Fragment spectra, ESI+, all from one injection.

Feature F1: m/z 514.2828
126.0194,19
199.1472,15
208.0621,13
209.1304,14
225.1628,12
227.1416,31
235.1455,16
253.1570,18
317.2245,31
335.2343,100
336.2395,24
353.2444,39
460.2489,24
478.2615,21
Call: Likely 7-oxo-taurodeoxycholate, CC(CCC(=O)NCCS(=O)(=O)O)C1CCC2C3C(=O)CC4CC(O)CCC4(C)C3CC(O)C12C (C26H43NO7S, [M+H]+). Likely class: Steroids and steroid derivatives. (p = 0.70). Observed at 4.0 min.
Fragment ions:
- 126.0194 C5H4NO3+
- 199.1472 C15H19+
- 208.0621 C7H14NO4S+ from *C(C)CCC(=O)NCCS(=O)(=O)O
- 209.1304 C16H17+
- 225.1628 C17H21+
- 227.1416 C16H19O+
- 235.1455 C18H19+
- 253.1570 C18H21O+
- 317.2245 C24H29+ (C2H15NO7S lost)
- 335.2343 C24H31O+ (C2H13NO6S lost)
- 353.2444 C24H33O2+ (C2H11NO5S lost)
- 460.2489 C26H38NO4S+ (3 H2O lost)
- 478.2615 C26H40NO5S+ (2 H2O lost)
Ranked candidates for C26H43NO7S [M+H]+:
- 70% 7-oxo-taurodeoxycholate, CC(CCC(=O)NCCS(=O)(=O)O)C1CCC2C3C(=O)CC4CC(O)CCC4(C)C3CC(O)C12C
- 30% not listed

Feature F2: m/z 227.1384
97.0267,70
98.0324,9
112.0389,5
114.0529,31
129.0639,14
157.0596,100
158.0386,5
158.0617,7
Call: Tentatively pentobarbital, CCCC(C)C1(CC)C(=O)NC(=O)NC1=O (C11H18N2O3, [M+H]+). Likely class: Azolidines. (p = 0.57). Observed at 4.0 min.
Fragment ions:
- 97.0267 C5H5O2+ (C6H14N2O lost)
- 112.0389 C5H6NO2+ (C6H13NO lost)
- 114.0529 C5H8NO2+ (C6H11NO lost)
- 129.0639 C5H9N2O2+ (C6H10O lost)
- 157.0596 C6H9N2O3+ (C5H10 lost)
Ranked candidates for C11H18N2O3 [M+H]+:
- 57% pentobarbital, CCCC(C)C1(CC)C(=O)NC(=O)NC1=O
- 6% 5-ethyl-5-pentan-3-yl-1,3-diazinane-2,4,6-trione, CCC(CC)C1(CC)C(=O)NC(=O)NC1=O
- 6% Amobarbital, CCC1(CCC(C)C)C(=O)N=C(O)NC1=O
- 5% 5-ethyl-1-pentan-2-yl-1,3-diazinane-2,4,6-trione, CCCC(C)N1C(=O)NC(=O)C(CC)C1=O
- 26% not listed

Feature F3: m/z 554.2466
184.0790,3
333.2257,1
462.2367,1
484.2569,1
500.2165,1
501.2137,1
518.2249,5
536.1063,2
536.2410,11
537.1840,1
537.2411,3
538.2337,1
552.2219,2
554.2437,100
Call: Best ion formula, uncertain: C29H36N3O8+. This scan alone may not settle the call. (p = 0.75). Observed at 4.2 min.
Fragment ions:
- 184.0790 C5H14NO6+
- 462.2367 C27H32N3O4+ (C2H4O4 lost)
- 500.2165 C29H30N3O5+ (3 H2O lost)
- 518.2249 C29H32N3O6+ (2 H2O lost)
- 536.2410 C29H34N3O7+ (H2O lost)
- 554.2437 C29H36N3O8+ (precursor)

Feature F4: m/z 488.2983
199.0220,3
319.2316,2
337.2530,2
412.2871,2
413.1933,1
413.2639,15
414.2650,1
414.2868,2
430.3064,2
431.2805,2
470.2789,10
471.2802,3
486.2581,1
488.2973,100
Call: Tentatively glycocholic acid, CC(CCC(=O)NCC(=O)O)C1CCC2C3C(O)CC4CC(O)CCC4(C)C3CC(O)C12C or a related isomer (C26H43NO6, [M+Na]+). Likely class: Steroids and steroid derivatives. (p = 0.60). Observed at 4.6 min.
Fragment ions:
- 337.2530 C24H33O+ (C2H10NNaO5 lost)
- 412.2871 C26H38NO3+ (H5NaO3 lost)
- 413.2639 C24H38NaO4+ (C2H5NO2 lost)
- 414.2868 C22H40NO6+ (C4H3Na lost)
- 431.2805 C26H39O5+ (H4NNaO lost)
- 488.2973 C26H43NNaO6+ (precursor)

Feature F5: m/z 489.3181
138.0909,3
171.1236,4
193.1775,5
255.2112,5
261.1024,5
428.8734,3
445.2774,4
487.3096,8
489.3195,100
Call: The ion is C27H46NaO6+. This scan alone may not settle the call. Observed at 5.1 min.

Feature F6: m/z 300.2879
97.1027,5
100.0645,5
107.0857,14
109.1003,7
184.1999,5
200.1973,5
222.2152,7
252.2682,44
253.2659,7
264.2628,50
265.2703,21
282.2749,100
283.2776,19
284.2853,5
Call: C18H38NO2+; most likely C18H37NO2 as [M+H]+. No structure assigned. This scan alone may not settle the call. (p = 0.84). Observed at 5.4 min.
Fragment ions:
- 107.0857 C8H11+ (C10H27NO2 lost)
- 109.1003 C8H13+ (C10H25NO2 lost)
- 252.2682 C17H34N+ (CH4O2 lost)
- 282.2749 C18H36NO+ (H2O lost)

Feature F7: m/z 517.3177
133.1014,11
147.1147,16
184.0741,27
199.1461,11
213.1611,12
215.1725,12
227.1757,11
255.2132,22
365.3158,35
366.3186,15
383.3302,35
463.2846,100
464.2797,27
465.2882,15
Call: C27H49O7S+; most likely C27H48O7S as [M+H]+. No structure assigned. Likely class: Steroids and steroid derivatives. (p = 0.86). Observed at 5.5 min.
Fragment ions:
- 133.1014 C10H13+
- 147.1147 C11H15+
- 199.1461 C15H19+
- 213.1611 C16H21+
- 255.2132 C16H31S+
- 383.3302 C24H47OS+ (C3H2O6 lost)
- 463.2846 C27H43O4S+ (3 H2O lost)
Ranked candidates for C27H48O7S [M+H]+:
- 13% CC(CCCC(C)C1CCC2C3C(O)CC4CC(O)CCC4(C)C3CC(O)C12C)COS(=O)(=O)O (in silico)
- 87% not listed

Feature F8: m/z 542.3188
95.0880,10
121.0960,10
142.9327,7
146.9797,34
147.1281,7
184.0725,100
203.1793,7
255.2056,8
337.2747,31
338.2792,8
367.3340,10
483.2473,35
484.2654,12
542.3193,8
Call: Tentatively the lipid LPC 20:5 (C28H48NO7P, [M+H]+). This scan alone may not settle the call. (p = 0.52). Observed at 5.7 min.
Fragment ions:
- 184.0725 C5H15NO4P+
- 203.1793 C15H23+
- 367.3340 C27H43+ (CH6NO7P lost)
- 483.2473 C25H40O7P+ (C3H9N lost)
- 542.3193 C28H49NO7P+ (precursor)

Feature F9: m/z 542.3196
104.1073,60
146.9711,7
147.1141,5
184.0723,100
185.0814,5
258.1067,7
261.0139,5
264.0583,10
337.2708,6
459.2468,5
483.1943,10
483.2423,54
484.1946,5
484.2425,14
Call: Best ion formula, uncertain: C26H50NNaO7P+. (p = 0.73). Observed at 5.9 min.
Fragment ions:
- 104.1073 C5H14NO+
- 185.0814 C9H13O4+
- 483.2423 C23H41NaO7P+ (C3H9N lost)
- 484.2425 C22H40NNaO7P+ (C4H10 lost)

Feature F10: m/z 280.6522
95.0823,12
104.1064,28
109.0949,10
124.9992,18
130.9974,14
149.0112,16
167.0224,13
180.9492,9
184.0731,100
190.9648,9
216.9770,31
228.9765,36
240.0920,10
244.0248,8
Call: Unassigned. Observed at 6.1 min.

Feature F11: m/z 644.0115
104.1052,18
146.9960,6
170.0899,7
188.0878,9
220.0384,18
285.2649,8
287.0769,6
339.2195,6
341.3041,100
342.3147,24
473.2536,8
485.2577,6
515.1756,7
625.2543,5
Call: Low-mass fragments fit 104.1052 C5H14NO+. Commonly read as 104.1052 (choline), though other structures fit. Observed at 6.1 min.

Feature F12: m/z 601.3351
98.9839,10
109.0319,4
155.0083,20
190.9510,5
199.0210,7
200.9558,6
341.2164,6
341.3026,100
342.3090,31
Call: Likely the lipid LPI 18:0 (C27H53O12P, [M+H]+). (p = 0.75). Observed at 6.7 min.
Fragment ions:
- 98.9839 H4O4P+
- 155.0083 C3H8O5P+
- 199.0210 C8H7O6+
- 341.2164 C15H33O8+
- 341.3026 C21H41O3+

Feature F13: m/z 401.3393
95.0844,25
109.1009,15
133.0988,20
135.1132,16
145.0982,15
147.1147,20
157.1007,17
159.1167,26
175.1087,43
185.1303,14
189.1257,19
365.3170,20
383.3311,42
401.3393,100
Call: C27H45O2+; most likely C27H44O2 as [M+H]+. No structure assigned. Likely class: Steroids and steroid derivatives. (p = 0.92). Observed at 8.0 min.
Fragment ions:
- 95.0844 C7H11+
- 109.1009 C8H13+
- 133.0988 C10H13+
- 147.1147 C11H15+
- 157.1007 C12H13+
- 159.1167 C12H15+
- 185.1303 C14H17+
- 189.1257 C13H17O+
- 365.3170 C27H41+ (2 H2O lost)
- 383.3311 C27H43O+ (H2O lost)
- 401.3393 C27H45O2+ (precursor)
Ranked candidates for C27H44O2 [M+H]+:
- 30% 7-Oxocholesterol, CC(C)CCCC(C)C1CCC2C3C(=O)C=C4CC(O)CCC4(C)C3CCC12C
- 5% CC(C)CCCC(C)C1CCC2C3C(C=O)=C4CC(O)CCC4(C)C3CCC12C
- 5% alfacalcidol, C=C1C(=CC=C2CCCC3(C)C2CCC3C(C)CCCC(C)C)CC(O)CC1O
- 60% not listed

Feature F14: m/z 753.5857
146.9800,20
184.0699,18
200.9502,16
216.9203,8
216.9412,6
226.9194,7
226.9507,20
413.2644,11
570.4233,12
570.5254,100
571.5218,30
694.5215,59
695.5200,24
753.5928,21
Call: Best ion formula, uncertain: C41H83N2NaO6P+. This scan alone may not settle the call. (p = 0.69). Observed at 8.4 min.

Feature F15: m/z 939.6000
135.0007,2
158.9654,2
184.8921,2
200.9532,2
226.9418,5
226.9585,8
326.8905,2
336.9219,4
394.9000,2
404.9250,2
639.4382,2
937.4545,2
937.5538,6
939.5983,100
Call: Best ion formula, uncertain: C51H88O13P+. This scan alone may not settle the call. Observed at 8.7 min.

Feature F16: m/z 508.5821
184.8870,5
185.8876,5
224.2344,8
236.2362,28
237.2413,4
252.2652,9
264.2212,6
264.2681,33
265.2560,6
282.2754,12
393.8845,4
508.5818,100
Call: Best ion formula, uncertain: C35H74N+. This scan alone may not settle the call. Observed at 8.9 min.

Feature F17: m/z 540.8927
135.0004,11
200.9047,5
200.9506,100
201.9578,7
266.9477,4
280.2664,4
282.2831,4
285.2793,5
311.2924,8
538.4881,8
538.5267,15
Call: Reads as inorganic or metal-containing ion. (p = 0.80). Observed at 9.0 min.

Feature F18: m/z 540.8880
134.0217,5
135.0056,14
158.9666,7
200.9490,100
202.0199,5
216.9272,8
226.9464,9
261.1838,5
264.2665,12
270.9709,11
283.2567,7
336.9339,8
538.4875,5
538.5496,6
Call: Reads as inorganic or metal-containing ion. (p = 0.80). Observed at 9.3 min.

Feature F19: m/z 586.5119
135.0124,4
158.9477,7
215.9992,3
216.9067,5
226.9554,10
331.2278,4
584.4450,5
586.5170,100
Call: Best ion formula, uncertain: C38H68NO3+. This scan alone may not settle the call. Observed at 9.5 min.

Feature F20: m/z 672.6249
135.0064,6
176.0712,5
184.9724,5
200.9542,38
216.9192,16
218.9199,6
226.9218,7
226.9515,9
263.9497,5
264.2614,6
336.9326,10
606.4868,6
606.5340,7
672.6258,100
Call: Best ion formula, uncertain: C42H83NNaO3+. This ion alone may not settle the call. Observed at 9.5 min.

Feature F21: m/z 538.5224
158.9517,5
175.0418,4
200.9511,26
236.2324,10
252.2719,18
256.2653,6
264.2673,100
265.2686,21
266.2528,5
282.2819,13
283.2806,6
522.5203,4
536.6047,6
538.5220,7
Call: C34H68NO3+; most likely C34H67NO3 as [M+H]+. No structure assigned. Likely class: Sphingolipids. This scan alone may not settle the call. (p = 0.84). Observed at 9.5 min.
Fragment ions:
- 264.2673 C18H34N+
- 538.5220 C34H68NO3+ (precursor)

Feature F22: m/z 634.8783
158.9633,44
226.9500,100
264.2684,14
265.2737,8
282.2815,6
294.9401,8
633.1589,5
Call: Reads as inorganic or metal-containing ion. (p = 0.80). Observed at 9.6 min.

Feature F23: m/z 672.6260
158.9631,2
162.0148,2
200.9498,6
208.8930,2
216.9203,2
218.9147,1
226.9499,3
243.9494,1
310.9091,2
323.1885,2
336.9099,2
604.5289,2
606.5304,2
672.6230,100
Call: Reads as inorganic or metal-containing ion. This scan alone may not settle the call. (p = 0.78). Observed at 9.6 min.

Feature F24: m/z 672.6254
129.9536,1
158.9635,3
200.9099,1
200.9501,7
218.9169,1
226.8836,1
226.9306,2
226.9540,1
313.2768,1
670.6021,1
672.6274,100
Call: Reads as inorganic or metal-containing ion. This scan alone may not settle the call. (p = 0.77). Observed at 9.6 min.

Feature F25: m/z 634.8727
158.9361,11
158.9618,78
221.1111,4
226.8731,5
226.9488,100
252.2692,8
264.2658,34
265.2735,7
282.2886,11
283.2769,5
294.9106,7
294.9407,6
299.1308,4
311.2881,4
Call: Reads as inorganic or metal-containing ion. (p = 0.80). Observed at 9.7 min.

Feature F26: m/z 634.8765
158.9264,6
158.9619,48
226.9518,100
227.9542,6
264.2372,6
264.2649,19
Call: Reads as inorganic or metal-containing ion. (p = 0.80). Observed at 9.8 min.

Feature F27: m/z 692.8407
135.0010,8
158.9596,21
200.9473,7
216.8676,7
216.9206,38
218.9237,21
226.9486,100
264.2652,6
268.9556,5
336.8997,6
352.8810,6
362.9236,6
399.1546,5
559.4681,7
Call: Reads as inorganic or metal-containing ion. (p = 0.80). Observed at 9.8 min.

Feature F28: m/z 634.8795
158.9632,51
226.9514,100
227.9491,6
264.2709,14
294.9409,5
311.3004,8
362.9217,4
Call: Reads as inorganic or metal-containing ion. (p = 0.80). Observed at 9.8 min.

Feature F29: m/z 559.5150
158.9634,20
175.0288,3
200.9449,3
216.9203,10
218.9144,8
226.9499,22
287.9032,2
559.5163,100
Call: Reads as inorganic or metal-containing ion. (p = 0.80). Observed at 9.8 min.

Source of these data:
Source given for the study: animalia
Instrument: maXis
Preparation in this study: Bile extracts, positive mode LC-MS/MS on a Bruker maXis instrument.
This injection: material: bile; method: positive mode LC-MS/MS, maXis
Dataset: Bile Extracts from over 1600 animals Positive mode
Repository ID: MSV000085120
